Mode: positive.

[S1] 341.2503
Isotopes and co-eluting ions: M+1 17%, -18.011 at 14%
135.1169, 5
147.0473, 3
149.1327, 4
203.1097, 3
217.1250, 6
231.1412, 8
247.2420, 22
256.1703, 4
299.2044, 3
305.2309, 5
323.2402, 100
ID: C20H37O2S+; most likely C20H36O2S as [M+H]+. No structure assigned. (p = 0.74). Observed at 79.5 min. Collision energy 35.
Assigned peaks: 135.1169 C10H15+; 149.1327 C11H17+; 217.1250 C11H21O2S+; 231.1412 C12H23O2S+; 247.2420 C18H31+; 305.2309 C20H33S+; 323.2402 C20H35OS+
Ranked candidates for C20H36O2S [M+H]+: 2-[(9Z,12Z)-octadeca-9,12-dienyl]sulfanylacetic acid, CCCCCC=CCC=CCCCCCCCCSCC(=O)O, p=0.18; none of these, p=0.82

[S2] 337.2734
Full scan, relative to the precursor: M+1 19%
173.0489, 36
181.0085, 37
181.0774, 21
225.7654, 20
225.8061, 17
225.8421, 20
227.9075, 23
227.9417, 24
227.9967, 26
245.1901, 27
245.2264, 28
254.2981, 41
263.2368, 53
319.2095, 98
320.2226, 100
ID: Best ion formula, uncertain: C21H37O3+. Some main peaks are unassigned, so the spectrum may be mixed. Observed at 79.9 min. Collision energy 35.

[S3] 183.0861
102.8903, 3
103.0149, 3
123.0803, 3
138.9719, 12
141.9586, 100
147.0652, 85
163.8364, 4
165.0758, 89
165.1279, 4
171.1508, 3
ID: Ion formula C6H15O6+; adduct and structure open. (p = 1.00). Observed at 80.1 min. Collision energy 35.
Assigned peaks: 147.0652 C6H11O4+; 165.0758 C6H13O5+

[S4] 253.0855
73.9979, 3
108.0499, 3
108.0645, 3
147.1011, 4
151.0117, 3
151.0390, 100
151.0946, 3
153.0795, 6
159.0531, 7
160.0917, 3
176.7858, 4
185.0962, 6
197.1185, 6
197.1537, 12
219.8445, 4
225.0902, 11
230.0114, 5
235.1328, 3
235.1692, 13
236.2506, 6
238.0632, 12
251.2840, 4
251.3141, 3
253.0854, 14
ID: Best ion formula, uncertain: C16H13O3+. (p = 0.80). Observed at 80.4 min. Collision energy 35.
Assigned peaks: 151.0390 C8H7O3+; 225.0902 C15H13O2+; 238.0632 C15H10O3+•; 253.0854 precursor

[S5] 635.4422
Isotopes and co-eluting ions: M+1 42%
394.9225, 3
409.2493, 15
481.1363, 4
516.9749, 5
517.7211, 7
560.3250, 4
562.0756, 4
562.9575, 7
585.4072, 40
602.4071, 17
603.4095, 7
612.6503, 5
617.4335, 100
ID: Best ion formula, uncertain: C39H59N2O5+. (p = 0.57). Observed at 80.6 min. Collision energy 35.
Assigned peaks: 409.2493 C25H33N2O3+; 585.4072 C38H53N2O3+; 602.4071 C38H54N2O4+•; 617.4335 C39H57N2O4+

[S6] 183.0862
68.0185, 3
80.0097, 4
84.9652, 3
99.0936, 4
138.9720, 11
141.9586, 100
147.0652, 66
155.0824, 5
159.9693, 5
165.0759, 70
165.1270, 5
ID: Ion formula C6H15O6+; adduct and structure open. (p = 1.00). Observed at 81.0 min. Collision energy 35.
Assigned peaks: 147.0652 C6H11O4+; 165.0759 C6H13O5+

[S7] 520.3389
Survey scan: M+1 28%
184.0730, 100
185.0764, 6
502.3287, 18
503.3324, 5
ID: Probably LPC 18:2, C26H50NO7P, as [M+H]+. (p = 0.72). Observed at 81.2 min. Collision energy 35.
Assigned peaks: 184.0730 C5H15NO4P+; 502.3287 C26H49NO6P+

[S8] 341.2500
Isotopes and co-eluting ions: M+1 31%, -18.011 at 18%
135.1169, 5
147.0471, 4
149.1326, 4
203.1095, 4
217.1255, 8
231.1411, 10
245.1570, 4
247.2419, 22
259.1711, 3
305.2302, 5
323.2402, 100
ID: C20H37O2S+; most likely C20H36O2S as [M+H]+. No structure assigned. (p = 0.74). Observed at 81.3 min. Collision energy 35.
Assigned peaks: 135.1169 C10H15+; 217.1255 C11H21O2S+; 231.1411 C12H23O2S+; 245.1570 C13H25O2S+; 247.2419 C18H31+; 305.2302 C20H33S+; 323.2402 C20H35OS+
Ranked candidates for C20H36O2S [M+H]+: 2-[(9Z,12Z)-octadeca-9,12-dienyl]sulfanylacetic acid, CCCCCC=CCC=CCCCCCCCCSCC(=O)O, p=0.18; none of these, p=0.82

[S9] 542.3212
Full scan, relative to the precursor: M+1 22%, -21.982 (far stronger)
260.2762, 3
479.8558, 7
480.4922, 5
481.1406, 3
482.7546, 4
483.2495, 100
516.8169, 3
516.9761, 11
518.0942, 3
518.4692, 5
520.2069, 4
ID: Tentatively the lipid LPC 18:2 (C26H50NO7P, [M+Na]+). This ion alone may not settle the call. (p = 0.54). Observed at 81.9 min. Collision energy 35.
Assigned peaks: 483.2495 C23H41NaO7P+

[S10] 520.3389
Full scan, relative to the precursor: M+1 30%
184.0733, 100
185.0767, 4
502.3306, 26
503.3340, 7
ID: Probably LPC 18:2, C26H50NO7P, as [M+H]+. (p = 0.72). Observed at 82.0 min. Collision energy 35.
Assigned peaks: 184.0733 C5H15NO4P+; 502.3306 C26H49NO6P+

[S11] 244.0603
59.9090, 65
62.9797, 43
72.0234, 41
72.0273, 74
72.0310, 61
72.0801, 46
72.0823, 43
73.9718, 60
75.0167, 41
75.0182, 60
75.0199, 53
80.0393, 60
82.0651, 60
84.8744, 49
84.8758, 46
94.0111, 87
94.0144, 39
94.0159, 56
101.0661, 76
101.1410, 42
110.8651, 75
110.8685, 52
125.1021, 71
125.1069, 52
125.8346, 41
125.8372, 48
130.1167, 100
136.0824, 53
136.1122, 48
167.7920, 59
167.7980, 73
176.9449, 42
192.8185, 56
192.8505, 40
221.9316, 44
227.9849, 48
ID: Ion formula C13H10NO4+; adduct and structure open. This ion alone may not settle the call. Some main peaks are unassigned, so the spectrum may be mixed. Observed at 82.5 min. Collision energy 35.

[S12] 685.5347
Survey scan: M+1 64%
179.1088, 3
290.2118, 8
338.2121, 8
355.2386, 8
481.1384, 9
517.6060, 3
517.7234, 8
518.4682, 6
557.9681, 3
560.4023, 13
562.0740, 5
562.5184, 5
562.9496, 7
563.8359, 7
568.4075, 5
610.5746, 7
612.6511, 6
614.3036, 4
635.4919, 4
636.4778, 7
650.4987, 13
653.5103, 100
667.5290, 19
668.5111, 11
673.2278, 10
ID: Precursor loses CH4O to 653.5103, H2O + NH3 to 650.4987. Candidate ion formulas, none certain: C38H73N2O8+ (56% of fragment height). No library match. Observed at 82.9 min. Collision energy 35.

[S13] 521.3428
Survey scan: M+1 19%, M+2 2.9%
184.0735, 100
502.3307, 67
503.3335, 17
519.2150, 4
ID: Probably LPC 18:2, C26H50NO7P, as [M+H]+. The selected precursor is its M+1 isotope peak. (p = 0.77). Observed at 83.7 min. Collision energy 35.

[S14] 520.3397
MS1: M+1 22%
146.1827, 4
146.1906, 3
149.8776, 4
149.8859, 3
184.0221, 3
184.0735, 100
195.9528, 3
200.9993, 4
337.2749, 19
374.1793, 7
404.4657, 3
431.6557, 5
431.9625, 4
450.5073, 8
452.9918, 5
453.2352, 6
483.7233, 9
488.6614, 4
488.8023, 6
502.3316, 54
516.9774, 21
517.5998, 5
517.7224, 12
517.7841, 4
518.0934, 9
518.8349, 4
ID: Probably LPC 18:2, C26H50NO7P, as [M+H]+. (p = 0.74). Observed at 84.6 min. Collision energy 35.
Assigned peaks: 184.0735 C5H15NO4P+; 337.2749 C21H37O3+; 502.3316 C26H49NO6P+

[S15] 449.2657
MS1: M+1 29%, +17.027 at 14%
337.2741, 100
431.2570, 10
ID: Tentatively CCCCCC=CCC=CCCCCCCCC(=O)OCC(O)COP(=O)(O)OC or a related isomer (C22H41O7P, [M+H]+). Likely class: Glycerophospholipids. (p = 0.51). Observed at 84.7 min. Collision energy 35.
Assigned peaks: 337.2741 C21H37O3+; 431.2570 C22H40O6P+
Ranked candidates for C22H41O7P [M+H]+: CCCCCC=CCC=CCCCCCCCC(=O)OCC(O)COP(=O)(O)OC, p=0.51; CCCCCC=CCC=CCCCCCCCC(=O)OC(CO)COP(=O)(O)OC (in silico), p=0.06; none of these, p=0.43

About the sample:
Listed for the study as a whole: Petroselinum crispum, blank sample
Mass spectrometer: LTQ-FT (Thermo Fisher Scientific)
Run details: cultivar: Paramount; treatment: cultivation shelf grown; organism: Petroselinum crispum
Project: LC-MS analysis of parsley
Accession: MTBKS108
